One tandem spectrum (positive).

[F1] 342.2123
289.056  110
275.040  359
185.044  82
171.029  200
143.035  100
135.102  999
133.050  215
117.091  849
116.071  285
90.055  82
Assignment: Low-mass fragments fit 135.102 C6H15O3+, 133.050 C5H9O4+, 117.091 C6H13O2+, 116.071 C5H10NO2+, 90.055 C3H8NO2+. Eluted at 0.5 min.

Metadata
Organism or sample type: Cucumis melo
Acquired on: Q Exactive
Study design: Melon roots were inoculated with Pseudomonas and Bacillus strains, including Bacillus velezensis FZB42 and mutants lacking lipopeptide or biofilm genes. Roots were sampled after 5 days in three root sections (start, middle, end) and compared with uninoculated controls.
Run details: treatment: uninoculated control; material: root, start section; time: 5 days
Data set: bacterized roots
Keywords: Bacterized melon roots
